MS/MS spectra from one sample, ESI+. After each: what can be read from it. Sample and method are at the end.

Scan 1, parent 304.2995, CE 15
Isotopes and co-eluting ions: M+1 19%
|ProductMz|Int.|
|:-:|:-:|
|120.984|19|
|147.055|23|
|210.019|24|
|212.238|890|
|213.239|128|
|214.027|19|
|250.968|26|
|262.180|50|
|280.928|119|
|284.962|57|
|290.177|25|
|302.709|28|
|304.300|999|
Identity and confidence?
Tentatively Benzododecinium, CCCCCCCCCCCC[N+](C)(C)Cc1ccccc1 or a related isomer (C21H38N, [M]+). Class: Benzene and substituted derivatives. Estimated probability 0.56. Elutes at 22.2 min.
Peaks:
304.300: precursor
212.238: C14H30N+ loss of C7H8
Chance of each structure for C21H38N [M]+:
Benzododecinium, CCCCCCCCCCCC[N+](C)(C)Cc1ccccc1: 56%
something else: 44%

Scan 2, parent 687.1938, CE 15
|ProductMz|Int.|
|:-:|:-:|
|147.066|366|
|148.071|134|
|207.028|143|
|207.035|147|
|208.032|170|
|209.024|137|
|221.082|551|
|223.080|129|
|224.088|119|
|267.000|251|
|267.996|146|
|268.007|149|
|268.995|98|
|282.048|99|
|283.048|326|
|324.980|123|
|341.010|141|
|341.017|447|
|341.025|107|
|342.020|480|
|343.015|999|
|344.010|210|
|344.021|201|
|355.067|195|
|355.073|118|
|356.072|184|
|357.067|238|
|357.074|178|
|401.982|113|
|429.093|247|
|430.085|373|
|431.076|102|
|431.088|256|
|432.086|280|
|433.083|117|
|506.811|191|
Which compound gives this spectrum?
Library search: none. No confident formula. The spectrum may be mixed. Elutes at 22.1 min.

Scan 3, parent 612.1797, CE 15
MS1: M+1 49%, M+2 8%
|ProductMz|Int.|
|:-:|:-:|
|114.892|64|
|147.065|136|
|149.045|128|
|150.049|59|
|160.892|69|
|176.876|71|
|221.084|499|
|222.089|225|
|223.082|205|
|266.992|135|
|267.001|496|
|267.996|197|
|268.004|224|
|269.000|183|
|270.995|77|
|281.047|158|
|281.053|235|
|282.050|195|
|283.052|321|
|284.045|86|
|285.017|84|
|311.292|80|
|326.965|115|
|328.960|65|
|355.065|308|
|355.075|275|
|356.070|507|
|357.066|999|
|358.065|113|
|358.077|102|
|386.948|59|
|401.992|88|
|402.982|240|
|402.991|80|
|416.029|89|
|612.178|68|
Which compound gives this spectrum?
Likely siloxane background ion. A better scan would help confirm this. Estimated probability 0.93. Elutes at 21.8 min.

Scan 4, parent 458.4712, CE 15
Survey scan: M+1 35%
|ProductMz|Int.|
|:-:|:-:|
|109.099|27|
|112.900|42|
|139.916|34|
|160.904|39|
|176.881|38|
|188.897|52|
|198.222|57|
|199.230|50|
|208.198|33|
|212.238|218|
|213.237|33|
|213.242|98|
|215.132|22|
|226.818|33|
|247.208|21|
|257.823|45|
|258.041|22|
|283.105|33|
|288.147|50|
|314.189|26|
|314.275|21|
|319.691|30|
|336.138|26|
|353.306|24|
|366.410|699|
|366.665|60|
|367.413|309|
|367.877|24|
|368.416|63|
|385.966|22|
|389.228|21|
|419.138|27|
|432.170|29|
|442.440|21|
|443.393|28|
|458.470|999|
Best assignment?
Tentatively benzyl-didodecyl-methylazanium, CCCCCCCCCCCC[N+](C)(CCCCCCCCCCCC)Cc1ccccc1 or a related isomer (C32H60N, [M]+). Class: Benzene and substituted derivatives. Estimated probability 0.50. Elutes at 22.5 min.
Peaks:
458.470: precursor
366.410: C25H52N+ loss of C7H8
212.238: C14H30N+
198.222: C13H28N+
Chance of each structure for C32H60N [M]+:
benzyl-didodecyl-methylazanium, CCCCCCCCCCCC[N+](C)(CCCCCCCCCCCC)Cc1ccccc1: 50%
benzyl-propyl-di(undecyl)azanium, CCCCCCCCCCC[N+](CCC)(CCCCCCCCCCC)Cc1ccccc1: 4%
something else: 46%

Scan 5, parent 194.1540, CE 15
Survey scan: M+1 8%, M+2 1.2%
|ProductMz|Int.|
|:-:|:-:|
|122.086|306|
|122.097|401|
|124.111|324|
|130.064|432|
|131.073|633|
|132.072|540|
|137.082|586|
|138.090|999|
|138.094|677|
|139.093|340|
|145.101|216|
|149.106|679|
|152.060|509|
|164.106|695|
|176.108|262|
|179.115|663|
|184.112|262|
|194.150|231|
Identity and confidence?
Tentative composition C12H20NO+. A better scan would help confirm this. Much of the strong signal is not assigned to this ion. Elutes at 22.0 min.

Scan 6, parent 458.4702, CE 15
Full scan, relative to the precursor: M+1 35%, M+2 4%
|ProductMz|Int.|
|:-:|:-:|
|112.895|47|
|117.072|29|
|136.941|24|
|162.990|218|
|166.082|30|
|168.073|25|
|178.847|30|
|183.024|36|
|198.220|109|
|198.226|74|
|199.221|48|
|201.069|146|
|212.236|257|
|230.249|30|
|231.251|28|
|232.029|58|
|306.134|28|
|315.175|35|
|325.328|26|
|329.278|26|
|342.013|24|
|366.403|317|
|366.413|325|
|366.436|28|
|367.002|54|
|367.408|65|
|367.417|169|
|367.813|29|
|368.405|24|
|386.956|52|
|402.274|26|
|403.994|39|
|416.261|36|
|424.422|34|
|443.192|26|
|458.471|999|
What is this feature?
Tentative composition C32H60N+. Elutes at 21.7 min.

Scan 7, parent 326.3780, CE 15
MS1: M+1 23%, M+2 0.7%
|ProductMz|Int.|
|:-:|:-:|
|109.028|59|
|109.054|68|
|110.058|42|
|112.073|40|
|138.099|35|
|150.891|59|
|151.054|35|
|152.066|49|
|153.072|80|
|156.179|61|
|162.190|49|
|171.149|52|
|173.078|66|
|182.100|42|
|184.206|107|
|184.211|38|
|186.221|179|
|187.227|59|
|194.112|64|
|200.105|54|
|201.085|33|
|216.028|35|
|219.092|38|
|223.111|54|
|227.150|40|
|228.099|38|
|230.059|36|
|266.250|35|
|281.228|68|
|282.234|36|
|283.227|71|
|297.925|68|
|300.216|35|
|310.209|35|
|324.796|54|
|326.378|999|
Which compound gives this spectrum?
Tentative composition C22H48N+. Elutes at 22.2 min.

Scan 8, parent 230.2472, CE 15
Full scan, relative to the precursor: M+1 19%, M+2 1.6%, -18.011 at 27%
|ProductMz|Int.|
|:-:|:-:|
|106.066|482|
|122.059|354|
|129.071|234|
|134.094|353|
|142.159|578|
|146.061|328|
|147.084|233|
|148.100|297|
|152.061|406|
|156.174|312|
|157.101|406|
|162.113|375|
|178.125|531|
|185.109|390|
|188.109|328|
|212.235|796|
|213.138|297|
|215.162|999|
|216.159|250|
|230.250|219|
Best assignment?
Tentative composition C14H32NO+. Much of the strong signal is not assigned to this ion. Elutes at 21.8 min.

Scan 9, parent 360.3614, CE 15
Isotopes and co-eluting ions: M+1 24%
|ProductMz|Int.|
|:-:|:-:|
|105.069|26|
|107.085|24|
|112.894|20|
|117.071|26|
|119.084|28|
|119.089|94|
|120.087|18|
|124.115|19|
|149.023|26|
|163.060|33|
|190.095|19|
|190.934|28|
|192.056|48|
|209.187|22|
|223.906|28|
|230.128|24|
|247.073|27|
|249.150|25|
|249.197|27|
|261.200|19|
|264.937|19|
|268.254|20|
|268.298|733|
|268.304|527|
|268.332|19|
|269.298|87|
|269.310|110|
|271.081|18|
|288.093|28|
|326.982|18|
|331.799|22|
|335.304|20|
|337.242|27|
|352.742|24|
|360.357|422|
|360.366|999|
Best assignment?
Ion formula C25H46N+; adduct and structure open. A better scan would help confirm this. Elutes at 21.7 min.

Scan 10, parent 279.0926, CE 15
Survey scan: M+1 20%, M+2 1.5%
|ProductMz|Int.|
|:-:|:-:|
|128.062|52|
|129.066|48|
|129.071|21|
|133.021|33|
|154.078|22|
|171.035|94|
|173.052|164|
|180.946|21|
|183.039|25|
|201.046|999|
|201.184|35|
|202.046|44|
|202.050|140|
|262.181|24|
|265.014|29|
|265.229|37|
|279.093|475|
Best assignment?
Tentatively Triphenylphosphine oxide, O=P(c1ccccc1)(c1ccccc1)c1ccccc1 (C18H15OP, [M+H]+). Class: Benzene and substituted derivatives. Estimated probability 0.68. Elutes at 22.6 min.
Peaks:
279.093: precursor
201.046: C12H10OP+ loss of C6H6
Chance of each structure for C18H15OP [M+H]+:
Triphenylphosphine oxide, O=P(c1ccccc1)(c1ccccc1)c1ccccc1: 68%
something else: 32%

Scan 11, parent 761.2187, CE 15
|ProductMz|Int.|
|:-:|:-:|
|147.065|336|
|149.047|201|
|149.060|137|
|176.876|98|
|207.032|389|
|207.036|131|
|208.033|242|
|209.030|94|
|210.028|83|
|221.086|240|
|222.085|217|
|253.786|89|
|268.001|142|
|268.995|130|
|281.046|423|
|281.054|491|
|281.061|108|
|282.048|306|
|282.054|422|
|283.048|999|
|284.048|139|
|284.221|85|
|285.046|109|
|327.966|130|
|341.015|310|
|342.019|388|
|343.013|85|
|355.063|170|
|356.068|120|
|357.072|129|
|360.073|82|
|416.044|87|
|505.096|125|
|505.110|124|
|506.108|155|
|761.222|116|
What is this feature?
Likely siloxane background ion. A better scan would help confirm this. Estimated probability 0.93. The spectrum may be mixed. Elutes at 21.8 min.

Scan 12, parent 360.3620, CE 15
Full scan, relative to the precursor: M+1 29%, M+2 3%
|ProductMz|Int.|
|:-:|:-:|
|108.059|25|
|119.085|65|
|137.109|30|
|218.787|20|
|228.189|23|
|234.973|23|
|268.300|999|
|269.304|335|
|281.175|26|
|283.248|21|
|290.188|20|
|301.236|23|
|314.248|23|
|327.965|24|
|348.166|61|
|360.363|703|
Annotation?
Tentatively Cetalkonium, CCCCCCCCCCCCCCCC[N+](C)(C)Cc1ccccc1 or a related isomer (C25H46N, [M]+). Class: Benzene and substituted derivatives. Estimated probability 0.56. Elutes at 22.6 min.
Peaks:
360.363: precursor
268.300: C18H38N+ loss of C7H8
Chance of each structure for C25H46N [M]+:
Cetalkonium, CCCCCCCCCCCCCCCC[N+](C)(C)Cc1ccccc1: 56%
benzyl-diethyl-tetradecylazanium, CCCCCCCCCCCCCC[N+](CC)(CC)Cc1ccccc1: 4%
something else: 40%

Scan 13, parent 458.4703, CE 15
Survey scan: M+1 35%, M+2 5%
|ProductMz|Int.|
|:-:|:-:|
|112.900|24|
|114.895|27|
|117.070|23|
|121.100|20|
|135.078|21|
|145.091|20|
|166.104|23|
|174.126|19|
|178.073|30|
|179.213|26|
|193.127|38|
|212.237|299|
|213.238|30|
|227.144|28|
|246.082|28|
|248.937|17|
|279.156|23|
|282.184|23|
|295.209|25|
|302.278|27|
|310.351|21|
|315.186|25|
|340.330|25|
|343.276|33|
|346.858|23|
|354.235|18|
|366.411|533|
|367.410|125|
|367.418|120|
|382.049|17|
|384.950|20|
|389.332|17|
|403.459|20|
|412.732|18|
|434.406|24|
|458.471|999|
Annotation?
Tentatively benzyl-didodecyl-methylazanium, CCCCCCCCCCCC[N+](C)(CCCCCCCCCCCC)Cc1ccccc1 or a related isomer (C32H60N, [M]+). Class: Benzene and substituted derivatives. Estimated probability 0.50. Elutes at 23.0 min.
Peaks:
458.471: precursor
366.411: C25H52N+ loss of C7H8
212.237: C14H30N+
117.070: C9H9+
Chance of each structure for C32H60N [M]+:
benzyl-didodecyl-methylazanium, CCCCCCCCCCCC[N+](C)(CCCCCCCCCCCC)Cc1ccccc1: 50%
benzyl-propyl-di(undecyl)azanium, CCCCCCCCCCC[N+](CCC)(CCCCCCCCCCC)Cc1ccccc1: 3%
something else: 47%

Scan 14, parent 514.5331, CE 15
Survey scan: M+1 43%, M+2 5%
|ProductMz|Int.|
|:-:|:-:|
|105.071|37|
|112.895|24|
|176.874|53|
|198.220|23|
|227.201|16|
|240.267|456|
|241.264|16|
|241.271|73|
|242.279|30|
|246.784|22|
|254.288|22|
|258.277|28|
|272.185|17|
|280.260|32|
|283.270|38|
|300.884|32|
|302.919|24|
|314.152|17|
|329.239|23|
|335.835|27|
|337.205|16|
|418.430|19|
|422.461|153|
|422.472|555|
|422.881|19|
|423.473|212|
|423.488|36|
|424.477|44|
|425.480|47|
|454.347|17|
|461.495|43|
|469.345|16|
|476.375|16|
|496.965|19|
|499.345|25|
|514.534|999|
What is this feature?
Tentative composition C36H68N+. Elutes at 22.5 min.

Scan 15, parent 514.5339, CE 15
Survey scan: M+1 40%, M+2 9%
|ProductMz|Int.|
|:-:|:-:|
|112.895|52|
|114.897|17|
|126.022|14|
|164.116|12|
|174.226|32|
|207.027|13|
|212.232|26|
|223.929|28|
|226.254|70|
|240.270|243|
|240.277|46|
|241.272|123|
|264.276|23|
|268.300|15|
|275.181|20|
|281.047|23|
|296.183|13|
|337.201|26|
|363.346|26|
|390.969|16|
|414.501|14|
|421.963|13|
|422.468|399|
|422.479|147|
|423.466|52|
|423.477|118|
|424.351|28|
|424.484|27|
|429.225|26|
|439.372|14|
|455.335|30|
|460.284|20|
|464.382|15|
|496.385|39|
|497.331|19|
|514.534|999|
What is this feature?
Tentative composition C36H68N+. A better scan would help confirm this. Elutes at 22.9 min.

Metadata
MS platform: Waters SYNAPT G2-S
